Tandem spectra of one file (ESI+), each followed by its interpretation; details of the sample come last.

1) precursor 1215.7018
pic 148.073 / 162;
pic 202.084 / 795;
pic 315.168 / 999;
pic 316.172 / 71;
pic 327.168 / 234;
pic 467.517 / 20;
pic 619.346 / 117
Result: Tentative composition C66H96N8NaO12+. Class: Tetrapyrroles and derivatives. Estimated probability 0.88. RT 310 s.
Peaks:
  148.073 C7H11NNaO+
Structure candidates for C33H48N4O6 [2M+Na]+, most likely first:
  Stercobilinogen, CCC1C(=O)NC(Cc2[nH]c(Cc3[nH]c(CC4NC(=O)C(C)C4CC)c(C)c3CCC(=O)O)c(CCC(=O)O)c2C)C1C 0.30
  something else 0.70

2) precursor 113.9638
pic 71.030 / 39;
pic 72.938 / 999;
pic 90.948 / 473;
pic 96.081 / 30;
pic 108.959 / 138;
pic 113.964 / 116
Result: Likely iron adduct ion: FeC2H4NO+. Estimated probability 0.97. RT 323 s.

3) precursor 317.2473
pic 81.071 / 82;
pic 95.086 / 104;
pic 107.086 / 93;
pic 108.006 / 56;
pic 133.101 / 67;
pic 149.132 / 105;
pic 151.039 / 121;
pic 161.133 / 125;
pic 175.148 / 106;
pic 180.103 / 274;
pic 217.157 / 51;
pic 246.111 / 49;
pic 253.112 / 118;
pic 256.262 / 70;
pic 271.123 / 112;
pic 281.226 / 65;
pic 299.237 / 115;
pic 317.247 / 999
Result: Composition C21H33O2+; not identified further. Estimated probability 0.97. RT 305 s.
Peaks:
  317.247 C21H33O2+ precursor
  299.237 C21H31O+ (loss of H2O)
  281.226 C21H29+ (loss of 2 H2O)
  175.148 C13H19+ (loss of C8H14O2)
  161.133 C12H17+ (loss of C9H16O2)
  149.132 C11H17+ (loss of C10H16O2)
  133.101 C10H13+ (loss of C11H20O2)
  107.086 C8H11+
  95.086 C7H11+
  81.071 C6H9+
Structure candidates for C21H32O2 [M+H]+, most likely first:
  Methylstenbolone, CC1=CC2(C)C(CCC3C2CCC2(C)C3CCC2(C)O)CC1=O 0.17
  pregnenolone, CC(=O)C1CCC2C3CC=C4CC(O)CCC4(C)C3CCC12C 0.13
  CC(=O)C1CCC2C3C=CC4CC(O)CCC4(C)C3CCC12C 0.07
  5a-pregnanedione, CC(=O)C1C(=O)CC2C3CCC4CCCCC4(C)C3CCC12C 0.03
  something else 0.60

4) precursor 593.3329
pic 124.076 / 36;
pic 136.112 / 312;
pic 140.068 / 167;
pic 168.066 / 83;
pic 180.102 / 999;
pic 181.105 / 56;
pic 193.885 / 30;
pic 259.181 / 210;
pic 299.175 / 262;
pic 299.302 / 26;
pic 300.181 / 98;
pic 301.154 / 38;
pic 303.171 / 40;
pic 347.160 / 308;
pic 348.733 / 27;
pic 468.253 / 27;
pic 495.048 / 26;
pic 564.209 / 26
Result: [M+H]+ of C33H44N4O6; best candidate, uncertain: Urobilinogen, CCC1=C(C)C(Cc2[nH]c(Cc3[nH]c(CC4NC(=O)C(C)=C4CC)c(C)c3CCC(=O)O)c(CCC(=O)O)c2C)NC1=O. Class: Tetrapyrroles and derivatives. Estimated probability 0.61. RT 302 s.
Peaks:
  347.160 C18H23N2O5+
  303.171 C17H23N2O3+
  299.175 C18H23N2O2+
  259.181 C16H23N2O+
  180.102 C10H14NO2+
  168.066 C8H10NO3+
  136.112 C9H14N+
Structure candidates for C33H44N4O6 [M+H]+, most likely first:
  Urobilinogen, CCC1=C(C)C(Cc2[nH]c(Cc3[nH]c(CC4NC(=O)C(C)=C4CC)c(C)c3CCC(=O)O)c(CCC(=O)O)c2C)NC1=O 0.61
  CCC1=C(C)C(Cc2[nH]c(Cc3[nH]c(CC4NC(=O)C(CC)=C4C)c(C)c3CCC(=O)O)c(CCC(=O)O)c2C)NC1=O 0.08
  something else 0.31

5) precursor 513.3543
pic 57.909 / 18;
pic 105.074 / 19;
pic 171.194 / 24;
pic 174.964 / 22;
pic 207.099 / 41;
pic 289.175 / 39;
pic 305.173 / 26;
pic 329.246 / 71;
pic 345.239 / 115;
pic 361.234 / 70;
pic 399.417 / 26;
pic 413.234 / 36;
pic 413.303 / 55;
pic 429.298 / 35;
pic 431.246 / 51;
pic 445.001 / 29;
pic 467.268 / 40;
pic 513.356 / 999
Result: C30H50NaO5+; most likely C30H50O5 as [M+Na]+. No structure assigned. Estimated probability 0.73. RT 322 s.
Peaks:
  513.356 C30H50NaO5+ precursor
  429.298 C25H42NaO4+ (loss of C5H8O)
  413.303 C25H42NaO3+ (loss of C5H8O2)
  361.234 C20H34NaO4+ (loss of C10H16O)
  345.239 C20H34NaO3+ (loss of C10H16O2)
  329.246 C20H34NaO2+ (loss of C10H16O3)
  305.173 C16H26NaO4+
  207.099 C10H16NaO3+

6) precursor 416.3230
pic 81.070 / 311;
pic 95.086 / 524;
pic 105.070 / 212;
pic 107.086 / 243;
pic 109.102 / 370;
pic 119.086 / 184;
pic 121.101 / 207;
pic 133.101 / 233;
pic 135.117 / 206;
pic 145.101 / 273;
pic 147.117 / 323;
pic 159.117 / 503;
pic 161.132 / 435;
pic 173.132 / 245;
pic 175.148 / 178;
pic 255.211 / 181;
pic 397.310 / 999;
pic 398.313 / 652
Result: Composition C27H43O3+; not identified further. Class: Steroids and steroid derivatives. What was isolated is the M+1 isotope of that ion. Estimated probability 0.95. RT 325 s.

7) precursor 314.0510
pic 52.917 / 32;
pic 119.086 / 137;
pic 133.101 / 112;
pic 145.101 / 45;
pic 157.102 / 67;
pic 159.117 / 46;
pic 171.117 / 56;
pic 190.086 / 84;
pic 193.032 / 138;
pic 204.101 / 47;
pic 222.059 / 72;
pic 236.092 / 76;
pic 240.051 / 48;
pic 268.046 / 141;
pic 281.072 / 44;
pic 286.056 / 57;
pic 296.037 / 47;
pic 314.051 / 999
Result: Tentative composition C13H16NO4S2+. A better scan would help confirm this. Estimated probability 0.69. RT 302 s.
Peaks:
  314.051 C13H16NO4S2+ precursor
  286.056 C12H16NO3S2+ (loss of CO)
  281.072 C13H15NO4S+•
  268.046 C12H14NO2S2+ (loss of CH2O2)
  240.051 C11H14NOS2+ (loss of C2H2O3)
  236.092 C12H14NO4+ (loss of CH2S2)
  222.059 C11H12NO2S+ (loss of C2H4O2S)
  204.101 C12H14NO2+ (loss of CH2O2S2)
  193.032 C10H9O2S+ (loss of C3H7NO2S)
  190.086 C11H12NO2+ (loss of C2H4O2S2)
  171.117 C13H15+ (loss of HNO4S2)
  159.117 C12H15+ (loss of CHNO4S2)
  157.102 C12H13+ (loss of CH3NO4S2)
  145.101 C11H13+ (loss of C2H3NO4S2)
  133.101 C10H13+ (loss of C3H3NO4S2)
  119.086 C9H11+ (loss of C4H5NO4S2)
Structure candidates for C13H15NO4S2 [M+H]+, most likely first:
  Rentiapril, O=C(O)C1CSC(c2ccccc2O)N1C(=O)CCS 0.18
  something else 0.82

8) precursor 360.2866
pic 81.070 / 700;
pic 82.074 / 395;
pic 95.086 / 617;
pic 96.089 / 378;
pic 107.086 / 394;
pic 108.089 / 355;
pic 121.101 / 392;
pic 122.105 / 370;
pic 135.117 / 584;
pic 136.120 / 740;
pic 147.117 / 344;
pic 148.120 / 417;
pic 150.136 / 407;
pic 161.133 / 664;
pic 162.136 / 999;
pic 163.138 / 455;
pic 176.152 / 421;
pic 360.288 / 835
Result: Low-mass fragments fit 147.117 C11H15+, 135.117 C10H15+, 121.101 C9H13+, 107.086 C8H11+, 95.086 C7H11+, 81.070 C6H9+. RT 308 s.

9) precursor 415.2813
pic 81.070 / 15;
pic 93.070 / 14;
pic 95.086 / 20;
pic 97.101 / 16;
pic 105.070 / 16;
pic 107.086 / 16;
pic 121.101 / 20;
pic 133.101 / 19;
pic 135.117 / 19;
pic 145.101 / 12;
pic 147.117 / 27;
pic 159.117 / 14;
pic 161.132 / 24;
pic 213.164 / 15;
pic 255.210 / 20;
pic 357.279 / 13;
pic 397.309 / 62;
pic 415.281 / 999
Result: Composition C24H40NaO4+; not identified further. Class: Steroids and steroid derivatives. Estimated probability 1.00. RT 306 s.
Peaks:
  415.281 C24H40NaO4+ precursor
  357.279 C24H37O2+ (loss of H3NaO2)
  255.210 C19H27+ (loss of C5H13NaO4)
  213.164 C16H21+
  161.132 C12H17+
  159.117 C12H15+
  147.117 C11H15+
  145.101 C11H13+
  135.117 C10H15+
  133.101 C10H13+
  121.101 C9H13+
  107.086 C8H11+
  105.070 C8H9+
  97.101 C7H13+
  95.086 C7H11+
  93.070 C7H9+
  81.070 C6H9+

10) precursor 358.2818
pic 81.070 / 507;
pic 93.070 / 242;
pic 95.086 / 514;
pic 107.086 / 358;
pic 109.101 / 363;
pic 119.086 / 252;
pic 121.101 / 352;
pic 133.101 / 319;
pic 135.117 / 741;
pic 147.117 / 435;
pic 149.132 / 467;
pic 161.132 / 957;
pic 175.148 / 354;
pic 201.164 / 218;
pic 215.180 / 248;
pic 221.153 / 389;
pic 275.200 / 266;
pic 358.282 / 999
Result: Low-mass fragments fit 161.132 C12H17+, 149.132 C11H17+, 147.117 C11H15+, 135.117 C10H15+, 133.101 C10H13+, 121.101 C9H13+, 119.086 C9H11+, 109.101 C8H13+, 107.086 C8H11+, 95.086 C7H11+, 93.070 C7H9+, 81.070 C6H9+. RT 300 s.

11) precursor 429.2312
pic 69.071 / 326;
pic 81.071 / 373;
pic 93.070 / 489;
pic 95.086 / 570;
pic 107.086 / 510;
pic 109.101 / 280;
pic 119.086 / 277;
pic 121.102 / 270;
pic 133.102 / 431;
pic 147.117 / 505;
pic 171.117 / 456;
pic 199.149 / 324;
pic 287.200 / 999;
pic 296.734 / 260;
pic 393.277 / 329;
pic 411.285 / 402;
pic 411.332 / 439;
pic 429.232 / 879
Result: Low-mass fragments fit 171.117 C13H15+, 147.117 C11H15+, 133.102 C10H13+, 119.086 C9H11+, 109.101 C8H13+, 107.086 C8H11+, 95.086 C7H11+, 93.070 C7H9+, 69.071 C5H9+. RT 319 s.

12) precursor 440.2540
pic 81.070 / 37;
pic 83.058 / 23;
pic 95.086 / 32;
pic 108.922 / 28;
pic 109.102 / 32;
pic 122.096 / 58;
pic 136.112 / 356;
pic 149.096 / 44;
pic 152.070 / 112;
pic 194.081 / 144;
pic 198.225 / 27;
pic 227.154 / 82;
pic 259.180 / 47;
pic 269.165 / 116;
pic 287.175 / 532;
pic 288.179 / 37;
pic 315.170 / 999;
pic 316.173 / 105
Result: Formula candidates: C25H34N3O4+ (83% of fragment height). If right, neutral C25H33N3O4, [M+H]+. If C25H34N3O4+: fragments: 315.170 C18H23N2O3+, 287.175 C17H23N2O2+, 269.165 C17H21N2O+, 259.180 C16H23N2O+, 227.154 C15H19N2+, 194.081 C10H12NO3+, 152.070 C8H10NO2+, 149.096 C10H13O+, 136.112 C9H14N+, 122.096 C8H12N+. RT 304 s.

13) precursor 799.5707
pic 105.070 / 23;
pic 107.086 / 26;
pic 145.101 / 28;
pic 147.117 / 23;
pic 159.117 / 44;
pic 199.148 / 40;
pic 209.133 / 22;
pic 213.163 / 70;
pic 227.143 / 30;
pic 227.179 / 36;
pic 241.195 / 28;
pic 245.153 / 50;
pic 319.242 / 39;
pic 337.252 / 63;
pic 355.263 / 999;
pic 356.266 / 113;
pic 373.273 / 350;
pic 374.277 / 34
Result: Tentative composition C48H79O9+. This ion alone may not settle the call. Estimated probability 0.86. RT 298 s.
Peaks:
  373.273 C24H37O3+
  355.263 C24H35O2+
  337.252 C24H33O+
  245.153 C16H21O2+
  213.163 C16H21+
  159.117 C12H15+

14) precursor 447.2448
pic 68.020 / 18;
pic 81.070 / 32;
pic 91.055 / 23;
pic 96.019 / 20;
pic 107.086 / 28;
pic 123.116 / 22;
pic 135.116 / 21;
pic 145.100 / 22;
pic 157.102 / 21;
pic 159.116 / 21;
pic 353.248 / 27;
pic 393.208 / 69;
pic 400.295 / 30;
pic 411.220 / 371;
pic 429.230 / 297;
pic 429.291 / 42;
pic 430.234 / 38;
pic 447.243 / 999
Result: Low-mass fragments fit 157.102 C12H13+, 135.116 C10H15+, 123.116 C9H15+, 107.086 C8H11+, 96.019 C3H2N3O+, 91.055 C7H7+, 81.070 C6H9+. RT 296 s.

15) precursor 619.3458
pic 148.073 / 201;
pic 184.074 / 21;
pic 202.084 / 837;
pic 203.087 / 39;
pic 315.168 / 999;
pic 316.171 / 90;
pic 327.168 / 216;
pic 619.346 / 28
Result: [M+Na]+ of C33H48N4O6, probably Stercobilinogen, CCC1C(=O)NC(Cc2[nH]c(Cc3[nH]c(CC4NC(=O)C(C)C4CC)c(C)c3CCC(=O)O)c(CCC(=O)O)c2C)C1C. Estimated probability 0.77. RT 310 s.
Peaks:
  619.346 C33H48N4NaO6+ precursor
  202.084 C10H13NNaO2+
  148.073 C7H11NNaO+
Structure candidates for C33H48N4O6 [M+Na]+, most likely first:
  Stercobilinogen, CCC1C(=O)NC(Cc2[nH]c(Cc3[nH]c(CC4NC(=O)C(C)C4CC)c(C)c3CCC(=O)O)c(CCC(=O)O)c2C)C1C 0.77
  something else 0.23

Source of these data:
Source: Rattus norvegicus
MS platform: Q Exactive
Study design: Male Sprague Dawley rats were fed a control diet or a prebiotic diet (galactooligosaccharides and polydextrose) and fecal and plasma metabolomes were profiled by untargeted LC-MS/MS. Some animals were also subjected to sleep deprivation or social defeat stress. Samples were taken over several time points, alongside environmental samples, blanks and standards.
This injection: treatment: control diet; strain: Sprague Dawley; time: time point 4; sleep: sleep deprivation; method: C18 reverse phase, positive mode, Q Exactive; extract: methanol-water methanol-water (1:1); latitude and longitude as deposited: 42.06 N, 87.67 W; material: feces
Data set: ONR Primary - Stool and Plasma
Tags: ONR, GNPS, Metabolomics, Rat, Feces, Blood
